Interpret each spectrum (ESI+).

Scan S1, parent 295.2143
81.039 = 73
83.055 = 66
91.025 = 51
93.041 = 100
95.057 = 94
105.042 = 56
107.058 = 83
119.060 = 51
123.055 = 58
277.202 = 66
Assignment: Neutral losses: H2O to 277.202. Small ions: 119.060 C7H7N2+. Observed at 279 s.

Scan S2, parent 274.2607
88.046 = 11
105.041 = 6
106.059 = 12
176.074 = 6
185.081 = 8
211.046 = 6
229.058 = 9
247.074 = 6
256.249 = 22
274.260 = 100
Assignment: Neutral losses: H2O to 256.249. Observed at 254 s.

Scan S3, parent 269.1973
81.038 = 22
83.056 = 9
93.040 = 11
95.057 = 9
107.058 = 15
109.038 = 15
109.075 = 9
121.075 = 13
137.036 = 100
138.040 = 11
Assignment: Small ions: 121.075 C7H9N2+. Observed at 262 s.

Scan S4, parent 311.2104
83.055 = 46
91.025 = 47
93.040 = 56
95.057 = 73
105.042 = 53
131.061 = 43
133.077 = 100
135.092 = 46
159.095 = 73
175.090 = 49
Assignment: Small ions: 135.092 C8H11N2+, 131.061 C8H7N2+. Observed at 264 s.

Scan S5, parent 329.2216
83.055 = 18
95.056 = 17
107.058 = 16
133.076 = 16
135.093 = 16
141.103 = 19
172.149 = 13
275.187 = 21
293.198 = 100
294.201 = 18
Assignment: Small ions: 141.103 C7H13N2O+, 133.076 C8H9N2+. Observed at 227 s.

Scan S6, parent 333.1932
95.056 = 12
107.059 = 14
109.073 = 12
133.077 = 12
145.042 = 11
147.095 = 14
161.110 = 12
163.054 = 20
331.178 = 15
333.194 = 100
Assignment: Unknown. Observed at 260 s.

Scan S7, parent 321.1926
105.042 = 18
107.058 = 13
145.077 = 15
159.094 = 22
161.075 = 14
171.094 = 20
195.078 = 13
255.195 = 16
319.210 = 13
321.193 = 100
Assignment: Unassigned. Observed at 257 s.

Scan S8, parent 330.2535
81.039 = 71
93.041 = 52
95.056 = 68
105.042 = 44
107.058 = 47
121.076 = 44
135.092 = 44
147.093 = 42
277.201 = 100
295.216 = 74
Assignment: Neutral losses: H2O + NH3 to 295.216. Small ions: 121.076 C7H9N2+. Observed at 272 s.

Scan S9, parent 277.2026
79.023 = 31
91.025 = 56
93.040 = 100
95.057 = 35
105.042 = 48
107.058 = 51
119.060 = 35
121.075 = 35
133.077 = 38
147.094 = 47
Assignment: Small ions: 121.075 C7H9N2+, 119.060 C7H7N2+. Observed at 234 s.

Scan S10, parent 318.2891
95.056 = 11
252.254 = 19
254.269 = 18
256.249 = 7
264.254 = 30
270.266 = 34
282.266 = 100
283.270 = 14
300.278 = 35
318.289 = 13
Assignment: Neutral losses: H2O to 300.278, 2 H2O to 282.266. Observed at 279 s.

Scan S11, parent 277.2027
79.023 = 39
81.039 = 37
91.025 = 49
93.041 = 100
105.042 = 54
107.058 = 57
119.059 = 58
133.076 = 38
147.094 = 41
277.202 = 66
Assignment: Small ions: 133.076 C8H9N2+. Observed at 280 s.

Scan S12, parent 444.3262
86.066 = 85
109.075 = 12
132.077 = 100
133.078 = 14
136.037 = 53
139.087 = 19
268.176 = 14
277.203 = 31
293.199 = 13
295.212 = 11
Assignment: Small ions: 139.087 C7H11N2O+, 109.075 C6H9N2+. Observed at 246 s.

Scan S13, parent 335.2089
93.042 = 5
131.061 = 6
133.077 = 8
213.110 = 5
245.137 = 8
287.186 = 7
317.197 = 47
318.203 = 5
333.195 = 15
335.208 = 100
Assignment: Neutral losses: H2O to 317.197. Observed at 246 s.

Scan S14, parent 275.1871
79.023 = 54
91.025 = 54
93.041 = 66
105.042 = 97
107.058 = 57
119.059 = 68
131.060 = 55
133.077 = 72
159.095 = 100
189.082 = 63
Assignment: Small ions: 131.060 C8H7N2+. Observed at 263 s.

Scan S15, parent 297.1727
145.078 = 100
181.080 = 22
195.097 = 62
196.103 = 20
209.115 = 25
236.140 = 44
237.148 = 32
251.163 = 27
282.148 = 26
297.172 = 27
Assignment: No annotation. Observed at 236 s.

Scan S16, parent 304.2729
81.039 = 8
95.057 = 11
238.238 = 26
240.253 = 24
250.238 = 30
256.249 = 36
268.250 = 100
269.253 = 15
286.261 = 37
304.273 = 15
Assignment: Neutral losses: H2O to 286.261. Observed at 266 s.

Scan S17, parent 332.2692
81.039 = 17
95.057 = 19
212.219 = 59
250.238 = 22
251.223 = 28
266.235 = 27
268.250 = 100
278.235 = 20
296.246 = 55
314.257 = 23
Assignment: Neutral losses: H2O to 314.257. Observed at 268 s.

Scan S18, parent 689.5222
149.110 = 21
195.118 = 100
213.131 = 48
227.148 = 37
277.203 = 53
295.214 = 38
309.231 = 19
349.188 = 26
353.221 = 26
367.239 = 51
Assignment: Unknown. Observed at 253 s.

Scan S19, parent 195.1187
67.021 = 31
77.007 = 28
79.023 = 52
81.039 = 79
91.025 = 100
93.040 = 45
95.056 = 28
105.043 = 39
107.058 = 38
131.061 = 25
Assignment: No confident match or formula. Observed at 230 s.

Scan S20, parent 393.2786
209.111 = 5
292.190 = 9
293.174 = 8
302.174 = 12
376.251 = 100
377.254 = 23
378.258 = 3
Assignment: Formula candidates: C19H41N2O4S+ 0.39. Neutral losses: NH3 to 376.251. Observed at 267 s.

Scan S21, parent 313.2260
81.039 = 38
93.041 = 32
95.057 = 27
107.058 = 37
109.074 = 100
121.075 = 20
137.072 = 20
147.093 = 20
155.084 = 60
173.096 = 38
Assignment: Not annotated. Observed at 232 s.

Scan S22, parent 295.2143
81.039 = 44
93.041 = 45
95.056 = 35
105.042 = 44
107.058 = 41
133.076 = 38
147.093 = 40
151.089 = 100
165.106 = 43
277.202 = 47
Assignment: Neutral losses: H2O to 277.202. Small ions: 133.076 C8H9N2+. Observed at 230 s.

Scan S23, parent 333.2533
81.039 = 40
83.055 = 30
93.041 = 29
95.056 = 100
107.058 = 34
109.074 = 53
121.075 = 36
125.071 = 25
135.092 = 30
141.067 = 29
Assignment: Small ions: 135.092 C8H11N2+, 125.071 C6H9N2O+. Observed at 265 s.

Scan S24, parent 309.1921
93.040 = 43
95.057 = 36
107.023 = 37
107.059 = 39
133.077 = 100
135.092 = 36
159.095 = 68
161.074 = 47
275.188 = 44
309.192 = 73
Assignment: Unassigned. Observed at 262 s.

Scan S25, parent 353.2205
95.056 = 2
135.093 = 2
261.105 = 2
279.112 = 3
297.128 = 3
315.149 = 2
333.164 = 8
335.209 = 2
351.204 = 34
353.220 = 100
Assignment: Best ion formula, uncertain: C20H30N2NaO2+. This scan alone may not settle the call. Observed at 245 s.

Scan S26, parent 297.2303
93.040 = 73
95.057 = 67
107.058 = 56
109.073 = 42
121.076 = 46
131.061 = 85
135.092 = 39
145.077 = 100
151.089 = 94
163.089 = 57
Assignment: Small ions: 121.076 C7H9N2+. Observed at 265 s.

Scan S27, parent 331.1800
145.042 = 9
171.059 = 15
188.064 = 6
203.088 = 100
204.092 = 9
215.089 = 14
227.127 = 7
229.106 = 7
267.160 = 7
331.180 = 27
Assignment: Formula candidates: C14H27N4O3S+ 0.13. Observed at 238 s.

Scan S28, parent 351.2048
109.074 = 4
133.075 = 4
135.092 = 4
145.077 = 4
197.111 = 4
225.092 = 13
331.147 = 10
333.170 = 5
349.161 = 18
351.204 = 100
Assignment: Small ions: 135.092 C8H11N2+. Observed at 262 s.

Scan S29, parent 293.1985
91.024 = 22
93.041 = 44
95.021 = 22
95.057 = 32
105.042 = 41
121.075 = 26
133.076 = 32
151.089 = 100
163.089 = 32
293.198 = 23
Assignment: Small ions: 133.076 C8H9N2+, 121.075 C7H9N2+. Observed at 265 s.

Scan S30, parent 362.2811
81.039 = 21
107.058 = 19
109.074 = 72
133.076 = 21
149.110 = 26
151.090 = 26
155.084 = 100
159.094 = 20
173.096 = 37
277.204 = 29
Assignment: Small ions: 133.076 C8H9N2+. Observed at 257 s.

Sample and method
Sample origin: Ramaria stricta
MS platform: impact HD
Extract: methanol
Material: mushroom fruiting body tissue
Setting: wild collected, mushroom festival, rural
Data set: Mount Pisgah Mushrooms 2019 Samples
Keywords: Mushrooms, Mount Pisgah
